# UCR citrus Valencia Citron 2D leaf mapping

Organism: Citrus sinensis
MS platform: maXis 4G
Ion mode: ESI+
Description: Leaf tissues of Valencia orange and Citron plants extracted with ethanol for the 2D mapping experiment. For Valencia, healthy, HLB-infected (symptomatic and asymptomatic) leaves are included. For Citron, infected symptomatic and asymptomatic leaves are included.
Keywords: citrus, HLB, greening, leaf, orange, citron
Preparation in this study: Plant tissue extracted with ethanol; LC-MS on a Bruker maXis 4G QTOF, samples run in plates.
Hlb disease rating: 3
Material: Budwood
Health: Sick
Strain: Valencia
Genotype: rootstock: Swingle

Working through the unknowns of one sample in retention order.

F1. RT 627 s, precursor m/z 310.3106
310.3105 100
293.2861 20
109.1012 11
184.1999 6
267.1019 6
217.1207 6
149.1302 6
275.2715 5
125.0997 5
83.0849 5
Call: Tentative composition C20H40NO+.

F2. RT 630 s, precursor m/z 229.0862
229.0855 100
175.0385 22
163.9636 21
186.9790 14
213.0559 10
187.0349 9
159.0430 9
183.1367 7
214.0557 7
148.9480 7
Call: Ion formula C14H13O3+; adduct and structure open.

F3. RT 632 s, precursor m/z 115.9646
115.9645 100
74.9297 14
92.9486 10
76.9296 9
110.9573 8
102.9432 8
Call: Likely inorganic or metal-containing ion.

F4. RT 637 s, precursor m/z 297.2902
256.2651 100 C16H34NO+
257.2675 27
125.1403 7
85.1062 5
252.8744 5
214.1219 5
175.0413 4
198.1843 4 C12H24NO+
175.0237 4
255.2910 4
Call: Tentative composition C18H37N2O+. This scan alone may not settle the call.

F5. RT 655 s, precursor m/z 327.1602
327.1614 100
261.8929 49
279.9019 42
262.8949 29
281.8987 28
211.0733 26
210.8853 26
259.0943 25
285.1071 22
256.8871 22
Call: Tentative composition C20H23O4+. This scan alone may not settle the call. Some main peaks are unassigned, so the spectrum may be mixed.

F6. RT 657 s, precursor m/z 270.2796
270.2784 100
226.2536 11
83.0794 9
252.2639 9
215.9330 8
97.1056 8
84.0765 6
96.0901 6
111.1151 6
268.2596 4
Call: Tentative composition C17H36NO+.

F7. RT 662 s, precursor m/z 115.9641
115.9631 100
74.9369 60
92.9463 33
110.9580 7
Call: Likely inorganic or metal-containing ion.

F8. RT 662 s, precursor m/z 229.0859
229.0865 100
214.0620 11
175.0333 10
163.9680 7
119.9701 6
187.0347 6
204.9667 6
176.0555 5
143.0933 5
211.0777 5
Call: Ion formula C14H13O3+; adduct and structure open.

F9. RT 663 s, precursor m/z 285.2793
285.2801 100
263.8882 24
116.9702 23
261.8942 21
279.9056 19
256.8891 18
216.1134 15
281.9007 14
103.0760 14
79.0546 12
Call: Tentative composition C18H37O2+. Some main peaks are unassigned, so the spectrum may be mixed.

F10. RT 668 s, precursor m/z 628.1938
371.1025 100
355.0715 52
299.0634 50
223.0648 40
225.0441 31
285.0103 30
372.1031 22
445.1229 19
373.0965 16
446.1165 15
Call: Likely siloxane background ion.

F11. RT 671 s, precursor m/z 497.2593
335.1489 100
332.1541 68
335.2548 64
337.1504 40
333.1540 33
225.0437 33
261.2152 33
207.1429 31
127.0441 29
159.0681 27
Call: Not annotated.

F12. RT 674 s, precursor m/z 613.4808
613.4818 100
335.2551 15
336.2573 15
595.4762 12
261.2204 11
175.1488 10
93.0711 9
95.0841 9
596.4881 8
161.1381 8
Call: Tentative composition C39H65O5+.

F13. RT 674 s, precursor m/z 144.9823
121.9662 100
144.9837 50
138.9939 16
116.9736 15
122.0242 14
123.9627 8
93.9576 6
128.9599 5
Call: Likely inorganic or metal-containing ion.

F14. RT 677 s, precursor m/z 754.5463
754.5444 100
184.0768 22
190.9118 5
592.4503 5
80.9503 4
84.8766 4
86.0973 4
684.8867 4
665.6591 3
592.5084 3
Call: Small ions: 86.0973 C5H12N+. Commonly read as 86.0973 (leucine or isoleucine immonium), though other structures fit. Formula candidates: C42H76NO10+ 0.14.

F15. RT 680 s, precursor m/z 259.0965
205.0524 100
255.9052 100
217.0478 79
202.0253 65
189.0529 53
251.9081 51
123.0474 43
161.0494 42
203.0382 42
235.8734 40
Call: Losses from the precursor: C3H6 to 217.0478.
